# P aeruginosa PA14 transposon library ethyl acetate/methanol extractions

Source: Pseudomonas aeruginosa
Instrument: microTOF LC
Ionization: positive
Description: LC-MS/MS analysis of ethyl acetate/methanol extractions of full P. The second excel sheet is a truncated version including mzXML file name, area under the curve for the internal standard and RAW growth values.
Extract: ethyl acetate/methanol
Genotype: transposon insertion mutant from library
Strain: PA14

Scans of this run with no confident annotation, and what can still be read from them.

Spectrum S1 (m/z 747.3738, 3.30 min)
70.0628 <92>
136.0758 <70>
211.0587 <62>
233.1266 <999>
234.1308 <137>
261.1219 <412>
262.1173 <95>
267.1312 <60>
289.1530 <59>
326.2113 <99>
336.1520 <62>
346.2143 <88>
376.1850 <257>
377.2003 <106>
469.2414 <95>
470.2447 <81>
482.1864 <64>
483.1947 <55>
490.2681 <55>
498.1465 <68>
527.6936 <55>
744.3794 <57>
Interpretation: C39H51N6O9+; most likely C39H50N6O9 as [M+H]+. No structure assigned. Class: Polypeptides. This scan alone may not settle the call.
Annotated peaks: m/z 136.0758 C8H10NO+; m/z 326.2113 C21H28NO2+; m/z 498.1465 C24H24N3O9+

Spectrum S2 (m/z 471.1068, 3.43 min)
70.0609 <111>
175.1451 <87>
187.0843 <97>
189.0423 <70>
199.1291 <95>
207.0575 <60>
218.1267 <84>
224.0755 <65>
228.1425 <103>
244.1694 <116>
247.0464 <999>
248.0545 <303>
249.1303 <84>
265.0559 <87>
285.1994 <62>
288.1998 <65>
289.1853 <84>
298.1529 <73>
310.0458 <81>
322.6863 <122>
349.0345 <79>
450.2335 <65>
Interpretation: Composition C26H16N4NaO4+; not identified further. This scan alone may not settle the call.
Annotated peaks: m/z 207.0575 C13H7N2O+

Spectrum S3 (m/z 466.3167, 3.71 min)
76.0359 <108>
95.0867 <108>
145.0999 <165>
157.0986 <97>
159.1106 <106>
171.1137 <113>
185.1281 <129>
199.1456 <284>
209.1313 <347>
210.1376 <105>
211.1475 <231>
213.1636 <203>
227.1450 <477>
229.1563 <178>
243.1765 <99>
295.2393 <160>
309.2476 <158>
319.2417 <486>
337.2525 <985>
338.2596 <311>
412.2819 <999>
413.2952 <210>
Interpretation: [M+H]+ of C26H43NO6; best candidate, uncertain: glycocholic acid, CC(CCC(=O)NCC(=O)O)C1CCC2C3C(O)CC4CC(O)CCC4(C)C3CC(O)C12C. Class: Steroids and steroid derivatives.
Annotated peaks: m/z 95.0867 C7H11+; m/z 145.0999 C11H13+; m/z 209.1313 C16H17+; m/z 211.1475 C16H19+; m/z 213.1636 C16H21+; m/z 227.1450 C16H19O+; m/z 229.1563 C16H21O+; m/z 243.1765 C17H23O+; m/z 319.2417 C24H31+; m/z 337.2525 C24H33O+
Possible structures for C26H43NO6 [M+H]+ (probability): 0.54 glycocholic acid, CC(CCC(=O)NCC(=O)O)C1CCC2C3C(O)CC4CC(O)CCC4(C)C3CC(O)C12C; 0.06 CC(CCC(=O)NCC(=O)O)C1CCC2C3(O)CCC4CC(O)CCC4(C)C3CC(O)C12C; 0.40 something else

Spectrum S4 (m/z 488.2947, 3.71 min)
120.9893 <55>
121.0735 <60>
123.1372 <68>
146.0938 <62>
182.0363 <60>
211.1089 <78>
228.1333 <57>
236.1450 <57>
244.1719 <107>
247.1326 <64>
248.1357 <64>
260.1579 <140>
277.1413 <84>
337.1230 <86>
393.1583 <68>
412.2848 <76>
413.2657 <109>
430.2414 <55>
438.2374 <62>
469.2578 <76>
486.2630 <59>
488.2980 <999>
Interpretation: Tentative composition C26H43NNaO6+. This scan alone may not settle the call.
Annotated peaks: m/z 120.9893 C4H2NaO3+; m/z 146.0938 C8H13NNa+; m/z 211.1089 C13H16NaO+; m/z 236.1450 C17H18N+; m/z 244.1719 C16H22NO+; m/z 413.2657 C24H38NaO4+ (loss of C2H5NO2); m/z 488.2980 C26H43NNaO6+ precursor

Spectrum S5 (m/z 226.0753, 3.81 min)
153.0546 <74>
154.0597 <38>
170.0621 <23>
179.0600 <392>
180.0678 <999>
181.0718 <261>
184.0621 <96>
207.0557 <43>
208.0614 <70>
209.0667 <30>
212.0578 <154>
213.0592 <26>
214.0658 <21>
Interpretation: Reads as calcium adduct ion (CaC6H18O6+). This scan alone may not settle the call.

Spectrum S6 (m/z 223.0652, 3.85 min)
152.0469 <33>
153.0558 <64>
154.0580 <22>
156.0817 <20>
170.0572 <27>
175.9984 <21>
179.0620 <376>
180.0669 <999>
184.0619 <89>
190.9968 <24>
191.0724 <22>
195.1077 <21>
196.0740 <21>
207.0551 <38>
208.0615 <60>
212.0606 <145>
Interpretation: Reads as calcium adduct ion (CaC10H15O3+).

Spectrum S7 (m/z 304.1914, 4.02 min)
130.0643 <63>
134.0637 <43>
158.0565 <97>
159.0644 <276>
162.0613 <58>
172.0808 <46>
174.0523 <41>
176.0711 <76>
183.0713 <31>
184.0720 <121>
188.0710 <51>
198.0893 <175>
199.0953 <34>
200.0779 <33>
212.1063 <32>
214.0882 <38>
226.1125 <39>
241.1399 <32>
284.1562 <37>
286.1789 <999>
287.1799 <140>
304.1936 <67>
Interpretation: Tentative composition C18H26NO3+.
Annotated peaks: m/z 130.0643 C9H8N+; m/z 176.0711 C10H10NO2+; m/z 188.0710 C11H10NO2+; m/z 286.1789 C18H24NO2+ (loss of H2O); m/z 304.1936 C18H26NO3+ precursor

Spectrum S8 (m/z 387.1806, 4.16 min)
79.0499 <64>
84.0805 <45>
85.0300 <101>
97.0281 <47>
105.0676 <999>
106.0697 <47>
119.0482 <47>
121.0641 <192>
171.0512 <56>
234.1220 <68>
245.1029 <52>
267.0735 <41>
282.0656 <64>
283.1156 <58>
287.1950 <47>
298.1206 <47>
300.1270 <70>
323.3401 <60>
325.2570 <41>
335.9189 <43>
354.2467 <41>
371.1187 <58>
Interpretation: Composition C22H27O6+; not identified further. Much of the strong signal is not assigned to this ion.

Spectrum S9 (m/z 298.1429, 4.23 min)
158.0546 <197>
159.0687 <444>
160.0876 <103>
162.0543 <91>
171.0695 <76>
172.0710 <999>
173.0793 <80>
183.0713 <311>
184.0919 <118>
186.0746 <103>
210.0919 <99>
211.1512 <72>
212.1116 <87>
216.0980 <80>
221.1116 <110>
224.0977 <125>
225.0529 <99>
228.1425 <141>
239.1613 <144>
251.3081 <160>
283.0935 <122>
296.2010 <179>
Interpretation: Tentative composition C16H21NNaO3+. This ion alone may not settle the call.

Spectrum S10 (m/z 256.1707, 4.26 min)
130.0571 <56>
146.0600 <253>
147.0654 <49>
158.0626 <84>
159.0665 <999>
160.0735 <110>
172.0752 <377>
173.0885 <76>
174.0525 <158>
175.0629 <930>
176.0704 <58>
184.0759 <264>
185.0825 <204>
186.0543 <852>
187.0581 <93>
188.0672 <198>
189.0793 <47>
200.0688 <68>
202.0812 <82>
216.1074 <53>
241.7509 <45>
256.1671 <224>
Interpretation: Composition C17H22NO+; not identified further. This scan alone may not settle the call.

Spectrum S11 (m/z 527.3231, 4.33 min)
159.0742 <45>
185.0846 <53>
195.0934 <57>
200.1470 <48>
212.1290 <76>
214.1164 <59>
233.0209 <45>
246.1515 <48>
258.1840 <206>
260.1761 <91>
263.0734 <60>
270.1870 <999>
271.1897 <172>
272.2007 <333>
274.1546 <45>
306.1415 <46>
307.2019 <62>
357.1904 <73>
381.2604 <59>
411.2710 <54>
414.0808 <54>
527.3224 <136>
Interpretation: Tentative composition C26H48NaO9+. This scan alone may not settle the call. Much of the strong signal is not assigned to this ion.

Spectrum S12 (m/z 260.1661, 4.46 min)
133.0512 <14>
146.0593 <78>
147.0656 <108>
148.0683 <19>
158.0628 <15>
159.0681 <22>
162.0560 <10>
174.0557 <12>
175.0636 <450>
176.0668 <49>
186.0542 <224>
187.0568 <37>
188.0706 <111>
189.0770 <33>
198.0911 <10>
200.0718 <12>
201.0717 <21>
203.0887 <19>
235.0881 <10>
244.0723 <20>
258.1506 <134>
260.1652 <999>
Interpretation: C16H22NO2+; most likely C16H21NO2 as [M+H]+. No structure assigned.
Annotated peaks: m/z 146.0593 C9H8NO+; m/z 188.0706 C11H10NO2+ (loss of C5H12); m/z 260.1652 C16H22NO2+ precursor
Possible structures for C16H21NO2 [M+H]+ (probability): 0.38 2-heptyl-3-hydroxy-4(1H)-Quinolone, CCCCCCCc1nc2ccccc2c(O)c1O; 0.62 something else

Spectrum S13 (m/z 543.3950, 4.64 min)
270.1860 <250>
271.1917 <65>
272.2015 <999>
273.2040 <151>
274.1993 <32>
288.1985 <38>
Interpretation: Tentative composition C36H51N2O2+.
Annotated peaks: m/z 270.1860 C18H24NO+; m/z 272.2015 C18H26NO+

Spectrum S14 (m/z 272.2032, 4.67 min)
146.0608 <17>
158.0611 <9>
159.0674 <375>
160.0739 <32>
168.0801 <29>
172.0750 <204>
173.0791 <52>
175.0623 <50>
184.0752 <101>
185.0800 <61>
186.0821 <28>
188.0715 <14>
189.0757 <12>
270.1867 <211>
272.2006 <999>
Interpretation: Tentative composition C18H26NO+. This scan alone may not settle the call.
Annotated peaks: m/z 146.0608 C9H8NO+; m/z 160.0739 C10H10NO+; m/z 172.0750 C11H10NO+; m/z 272.2006 C18H26NO+ precursor

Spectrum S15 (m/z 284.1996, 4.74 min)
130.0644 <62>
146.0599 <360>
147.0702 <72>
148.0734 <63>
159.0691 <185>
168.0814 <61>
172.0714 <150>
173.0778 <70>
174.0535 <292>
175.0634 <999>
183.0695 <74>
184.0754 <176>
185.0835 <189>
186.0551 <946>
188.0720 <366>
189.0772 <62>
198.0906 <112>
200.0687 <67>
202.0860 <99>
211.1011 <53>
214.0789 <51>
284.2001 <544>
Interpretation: Reads as calcium adduct ion (CaC13H30N3O+).

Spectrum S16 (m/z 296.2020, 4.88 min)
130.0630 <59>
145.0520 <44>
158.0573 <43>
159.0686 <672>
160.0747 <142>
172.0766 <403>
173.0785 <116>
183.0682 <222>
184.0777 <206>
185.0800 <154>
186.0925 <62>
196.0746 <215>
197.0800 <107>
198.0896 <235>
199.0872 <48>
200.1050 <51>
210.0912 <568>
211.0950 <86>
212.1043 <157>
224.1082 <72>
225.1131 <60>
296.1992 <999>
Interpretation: Tentative composition C20H26NO+. Class: Quinolines and derivatives. This scan alone may not settle the call.
Annotated peaks: m/z 172.0766 C11H10NO+; m/z 184.0777 C12H10NO+; m/z 186.0925 C12H12NO+; m/z 196.0746 C13H10NO+; m/z 198.0896 C13H12NO+ (loss of C7H14); m/z 200.1050 C13H14NO+ (loss of C7H12); m/z 210.0912 C14H12NO+ (loss of C6H14); m/z 224.1082 C15H14NO+ (loss of C5H12); m/z 296.1992 C20H26NO+ precursor

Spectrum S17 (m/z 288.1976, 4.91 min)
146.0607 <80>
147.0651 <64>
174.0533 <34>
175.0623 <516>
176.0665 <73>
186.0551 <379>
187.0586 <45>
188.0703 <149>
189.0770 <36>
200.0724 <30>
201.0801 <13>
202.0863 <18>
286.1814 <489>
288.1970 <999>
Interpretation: Reads as calcium adduct ion (CaC17H30N+).

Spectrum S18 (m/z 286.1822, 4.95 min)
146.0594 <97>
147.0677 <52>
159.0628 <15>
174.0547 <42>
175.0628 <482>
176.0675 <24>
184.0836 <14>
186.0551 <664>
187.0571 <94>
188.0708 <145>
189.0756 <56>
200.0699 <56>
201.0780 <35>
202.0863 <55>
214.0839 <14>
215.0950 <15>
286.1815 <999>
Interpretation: Reads as calcium adduct ion (CaC15H29NNa+).

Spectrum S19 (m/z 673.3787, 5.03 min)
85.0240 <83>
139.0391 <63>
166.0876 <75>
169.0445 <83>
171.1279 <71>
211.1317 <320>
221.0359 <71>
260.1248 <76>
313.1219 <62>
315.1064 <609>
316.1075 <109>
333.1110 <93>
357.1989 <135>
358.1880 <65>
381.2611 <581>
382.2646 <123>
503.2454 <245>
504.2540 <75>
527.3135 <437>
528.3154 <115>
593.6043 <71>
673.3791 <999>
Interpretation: [M+Na]+ of C32H58O13; a weak lead is Rha-Rha-C10-C10, CCCCCCCC(CC(=O)O)OC(=O)CC(CCCCCCC)OC1OC(C)C(O)C(O)C1OC1OC(C)C(O)C(O)C1O or something close to it. Class: Fatty Acyls.
Annotated peaks: m/z 139.0391 C7H7O3+; m/z 527.3135 C26H48NaO9+; m/z 673.3791 C32H58NaO13+ precursor
Possible structures for C32H58O13 [M+Na]+ (probability): 0.62 Rha-Rha-C10-C10, CCCCCCCC(CC(=O)O)OC(=O)CC(CCCCCCC)OC1OC(C)C(O)C(O)C1OC1OC(C)C(O)C(O)C1O; 0.06 CCCCCCCC(CC(=O)O)OC(=O)CC(CCCCCCC)OC1OC(C)C(O)C(OC2OC(C)C(O)C(O)C2O)C1O; 0.05 CCCCCCCC(CC(=O)O)OC(=O)CC(CCCCCCC)OC1(OC2OC(C)C(O)C(O)C2O)COC(C)C(O)C1O; 0.04 CCCCCC(C)C(CC(=O)O)OC(=O)CC(OC1OC(C)C(O)C(O)C1OC1OC(C)C(O)C(O)C1O)C(C)CCCCC; 0.23 something else

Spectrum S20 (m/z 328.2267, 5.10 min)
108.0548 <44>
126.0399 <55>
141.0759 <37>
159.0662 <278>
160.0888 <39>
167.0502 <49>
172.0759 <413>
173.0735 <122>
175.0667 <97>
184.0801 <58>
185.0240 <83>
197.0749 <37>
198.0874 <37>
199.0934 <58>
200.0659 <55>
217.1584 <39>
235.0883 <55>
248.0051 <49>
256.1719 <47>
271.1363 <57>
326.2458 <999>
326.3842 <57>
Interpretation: Tentative composition C21H30NO2+. This scan alone may not settle the call.

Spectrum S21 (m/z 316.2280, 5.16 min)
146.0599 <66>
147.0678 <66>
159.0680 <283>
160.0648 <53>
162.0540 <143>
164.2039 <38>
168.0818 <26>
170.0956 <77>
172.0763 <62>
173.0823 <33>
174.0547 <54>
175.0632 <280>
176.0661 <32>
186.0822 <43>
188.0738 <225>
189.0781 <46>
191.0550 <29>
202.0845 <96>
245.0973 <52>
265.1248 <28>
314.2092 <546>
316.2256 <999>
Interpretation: C20H30NO2+; most likely C20H29NO2 as [M+H]+. No structure assigned. Class: Quinolines and derivatives.
Annotated peaks: m/z 146.0599 C9H8NO+; m/z 162.0540 C9H8NO2+; m/z 168.0818 C12H10N+; m/z 170.0956 C12H12N+; m/z 172.0763 C11H10NO+; m/z 174.0547 C10H8NO2+; m/z 202.0845 C12H12NO2+; m/z 316.2256 C20H30NO2+ precursor
Possible structures for C20H29NO2 [M+H]+ (probability): 0.46 1-hydroxy-2-undecylquinolin-4-one, CCCCCCCCCCCc1cc(=O)c2ccccc2n1O; 0.06 3-hydroxy-2-undecyl-1H-quinolin-4-one, CCCCCCCCCCCc1[nH]c2ccccc2c(=O)c1O; 0.04 2-decyl-1-hydroxy-3-methylquinolin-4-one, CCCCCCCCCCc1c(C)c(=O)c2ccccc2n1O; 0.44 something else

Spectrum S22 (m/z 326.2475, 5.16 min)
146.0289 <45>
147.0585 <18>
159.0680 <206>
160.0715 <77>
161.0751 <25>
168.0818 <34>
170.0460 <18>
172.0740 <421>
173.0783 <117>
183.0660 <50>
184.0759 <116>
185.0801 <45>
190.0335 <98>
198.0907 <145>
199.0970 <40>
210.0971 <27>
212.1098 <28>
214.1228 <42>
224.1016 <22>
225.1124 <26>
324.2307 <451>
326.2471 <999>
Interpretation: C22H32NO+; most likely C22H31NO as [M+H]+. No structure assigned. Class: Quinolines and derivatives.
Annotated peaks: m/z 168.0818 C12H10N+; m/z 172.0740 C11H10NO+; m/z 184.0759 C12H10NO+; m/z 198.0907 C13H12NO+; m/z 214.1228 C14H16NO+; m/z 326.2471 C22H32NO+ precursor
Possible structures for C22H31NO [M+H]+ (probability): 0.30 2-[(E)-tridec-4-enyl]-1H-quinolin-4-one, CCCCCCCCC=CCCCc1cc(=O)c2ccccc2[nH]1; 0.05 3-[(E)-dodec-1-enyl]-2-methyl-1H-quinolin-4-one, CCCCCCCCCCC=Cc1c(C)[nH]c2ccccc2c1=O; 0.65 something else
